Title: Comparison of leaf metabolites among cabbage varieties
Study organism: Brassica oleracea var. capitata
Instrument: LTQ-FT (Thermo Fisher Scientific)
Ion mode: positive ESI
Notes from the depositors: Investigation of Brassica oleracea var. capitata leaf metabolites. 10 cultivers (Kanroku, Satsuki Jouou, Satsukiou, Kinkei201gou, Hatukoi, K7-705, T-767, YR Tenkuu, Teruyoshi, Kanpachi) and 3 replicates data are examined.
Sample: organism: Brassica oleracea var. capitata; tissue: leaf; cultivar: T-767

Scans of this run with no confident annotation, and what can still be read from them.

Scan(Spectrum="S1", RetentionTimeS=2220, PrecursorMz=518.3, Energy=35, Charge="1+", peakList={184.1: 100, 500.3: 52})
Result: Ion formula probably C26H49NO7P+. Likely class: Glycerophospholipids. This scan alone may not settle the call. Confidence 0.70.

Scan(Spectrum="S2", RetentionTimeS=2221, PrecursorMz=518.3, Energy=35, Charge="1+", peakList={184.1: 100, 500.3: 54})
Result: Ion formula probably C26H49NO7P+. This scan alone may not settle the call.

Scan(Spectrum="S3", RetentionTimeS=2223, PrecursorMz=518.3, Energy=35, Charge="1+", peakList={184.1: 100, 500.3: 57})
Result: Ion formula probably C26H49NO7P+. This scan alone may not settle the call.

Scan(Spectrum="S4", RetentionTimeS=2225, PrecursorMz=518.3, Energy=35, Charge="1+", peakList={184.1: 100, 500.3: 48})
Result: Tentatively the lipid LPC 18:3 (C26H48NO7P, [M+H]+). This scan alone may not settle the call. Confidence 0.66.

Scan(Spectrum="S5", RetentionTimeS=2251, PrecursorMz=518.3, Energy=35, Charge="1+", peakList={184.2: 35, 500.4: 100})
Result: Ion formula probably C26H49NO7P+. This scan alone may not settle the call.

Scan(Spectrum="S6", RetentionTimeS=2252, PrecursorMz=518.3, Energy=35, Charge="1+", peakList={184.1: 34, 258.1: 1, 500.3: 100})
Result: Ion formula probably C26H49NO7P+. This scan alone may not settle the call.

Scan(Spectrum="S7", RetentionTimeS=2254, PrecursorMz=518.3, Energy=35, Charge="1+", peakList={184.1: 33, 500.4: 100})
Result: Ion formula probably C26H49NO7P+. This scan alone may not settle the call.

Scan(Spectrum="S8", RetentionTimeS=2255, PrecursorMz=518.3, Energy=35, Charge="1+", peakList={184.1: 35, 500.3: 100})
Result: Ion formula probably C26H49NO7P+. This scan alone may not settle the call.

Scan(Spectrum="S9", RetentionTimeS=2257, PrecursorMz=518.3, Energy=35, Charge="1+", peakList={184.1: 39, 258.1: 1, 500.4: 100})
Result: The ion is C26H49NO7P+. This scan alone may not settle the call.

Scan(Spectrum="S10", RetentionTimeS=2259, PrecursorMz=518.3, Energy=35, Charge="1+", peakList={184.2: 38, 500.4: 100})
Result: The ion is C26H49NO7P+. This scan alone may not settle the call.

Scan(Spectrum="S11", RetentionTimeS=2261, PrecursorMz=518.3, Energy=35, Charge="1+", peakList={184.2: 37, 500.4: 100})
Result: The ion is C26H49NO7P+. This scan alone may not settle the call.

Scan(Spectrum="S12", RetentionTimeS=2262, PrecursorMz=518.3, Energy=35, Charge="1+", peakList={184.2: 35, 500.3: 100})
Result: Ion formula probably C26H49NO7P+. This scan alone may not settle the call. Confidence 0.69.

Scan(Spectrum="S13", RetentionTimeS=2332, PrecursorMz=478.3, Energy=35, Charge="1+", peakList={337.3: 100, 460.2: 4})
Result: Tentatively the lipid LPE 18:2 (C23H44NO7P, [M+H]+). This scan alone may not settle the call. Confidence 0.67.

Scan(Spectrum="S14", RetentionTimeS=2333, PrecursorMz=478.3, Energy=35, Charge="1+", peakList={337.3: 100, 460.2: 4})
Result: Tentatively the lipid LPE 18:2 (C23H44NO7P, [M+H]+). This scan alone may not settle the call. Confidence 0.67.

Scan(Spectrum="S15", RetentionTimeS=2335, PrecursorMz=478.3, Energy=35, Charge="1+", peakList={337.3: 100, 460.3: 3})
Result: Ion formula probably C23H45NO7P+. This scan alone may not settle the call. Confidence 0.70.

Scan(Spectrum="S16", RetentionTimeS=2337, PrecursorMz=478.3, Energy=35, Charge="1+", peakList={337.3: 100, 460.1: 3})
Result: Tentatively the lipid LPE 18:2 (C23H44NO7P, [M+H]+). This scan alone may not settle the call. Confidence 0.67.

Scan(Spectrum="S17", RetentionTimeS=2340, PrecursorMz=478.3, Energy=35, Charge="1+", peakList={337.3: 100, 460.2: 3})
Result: Ion formula probably C23H45NO7P+. This scan alone may not settle the call.

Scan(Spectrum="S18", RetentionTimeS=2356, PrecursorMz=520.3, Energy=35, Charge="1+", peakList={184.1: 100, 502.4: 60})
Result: Ion formula probably C26H51NO7P+. This scan alone may not settle the call. Confidence 0.77.

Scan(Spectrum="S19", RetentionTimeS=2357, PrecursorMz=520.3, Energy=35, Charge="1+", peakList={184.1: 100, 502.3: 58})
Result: Tentatively the lipid LPC 18:2 (C26H50NO7P, [M+H]+). This scan alone may not settle the call. Confidence 0.67.

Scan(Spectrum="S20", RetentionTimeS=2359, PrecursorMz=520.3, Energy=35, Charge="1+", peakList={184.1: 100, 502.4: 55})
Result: Ion formula probably C26H51NO7P+. This scan alone may not settle the call. Confidence 0.77.

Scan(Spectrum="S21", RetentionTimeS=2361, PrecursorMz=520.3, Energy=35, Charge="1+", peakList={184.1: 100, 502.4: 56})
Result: Ion formula probably C26H51NO7P+. This scan alone may not settle the call.

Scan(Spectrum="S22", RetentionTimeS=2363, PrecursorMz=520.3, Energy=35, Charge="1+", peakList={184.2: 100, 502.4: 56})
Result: Ion formula probably C26H51NO7P+. This scan alone may not settle the call.

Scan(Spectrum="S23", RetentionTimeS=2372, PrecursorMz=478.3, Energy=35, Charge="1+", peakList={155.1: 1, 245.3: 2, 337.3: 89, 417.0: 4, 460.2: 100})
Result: Ion formula probably C23H45NO7P+. This scan alone may not settle the call.

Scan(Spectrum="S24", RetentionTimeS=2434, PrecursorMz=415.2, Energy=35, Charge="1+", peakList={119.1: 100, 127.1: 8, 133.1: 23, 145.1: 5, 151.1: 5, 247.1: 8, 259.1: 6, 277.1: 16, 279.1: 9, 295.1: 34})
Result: Ion formula probably C24H31O6+. Another ion of the same compound would help confirm this.

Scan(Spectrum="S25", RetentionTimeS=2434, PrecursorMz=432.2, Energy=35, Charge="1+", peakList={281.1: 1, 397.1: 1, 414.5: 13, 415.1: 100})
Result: Ion formula probably C24H34NO6+. This scan alone may not settle the call.

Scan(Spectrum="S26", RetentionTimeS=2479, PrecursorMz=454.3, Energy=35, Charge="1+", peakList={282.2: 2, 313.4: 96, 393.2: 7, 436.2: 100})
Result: Ion formula probably C21H45NO7P+. This scan alone may not settle the call.

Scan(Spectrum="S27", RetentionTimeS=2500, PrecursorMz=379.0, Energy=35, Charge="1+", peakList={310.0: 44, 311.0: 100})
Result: Likely inorganic or metal-containing ion. This scan alone may not settle the call. Confidence 0.78.

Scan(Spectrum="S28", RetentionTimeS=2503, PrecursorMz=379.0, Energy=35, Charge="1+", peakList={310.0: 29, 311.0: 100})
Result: Likely inorganic or metal-containing ion. This scan alone may not settle the call. Confidence 0.78.

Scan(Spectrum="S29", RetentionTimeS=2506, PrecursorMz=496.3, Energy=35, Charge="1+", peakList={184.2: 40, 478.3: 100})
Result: Ion formula probably C24H51NO7P+. This scan alone may not settle the call.

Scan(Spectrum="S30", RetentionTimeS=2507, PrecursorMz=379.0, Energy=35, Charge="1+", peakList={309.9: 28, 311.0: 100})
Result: Likely inorganic or metal-containing ion. Confidence 0.80.

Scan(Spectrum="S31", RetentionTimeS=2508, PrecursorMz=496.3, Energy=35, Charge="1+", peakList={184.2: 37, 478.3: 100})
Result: Ion formula probably C24H51NO7P+. This scan alone may not settle the call. Confidence 0.70.

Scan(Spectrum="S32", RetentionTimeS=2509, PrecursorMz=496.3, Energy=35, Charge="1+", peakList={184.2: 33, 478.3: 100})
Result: Ion formula probably C24H51NO7P+. This scan alone may not settle the call. Confidence 0.70.

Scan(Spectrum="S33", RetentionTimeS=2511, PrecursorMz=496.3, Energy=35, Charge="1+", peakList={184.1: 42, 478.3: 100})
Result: Ion formula probably C24H51NO7P+. Confidence 0.64.

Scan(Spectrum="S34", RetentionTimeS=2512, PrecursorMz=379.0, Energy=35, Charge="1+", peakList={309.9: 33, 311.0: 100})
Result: Likely inorganic or metal-containing ion. This scan alone may not settle the call. Confidence 0.78.
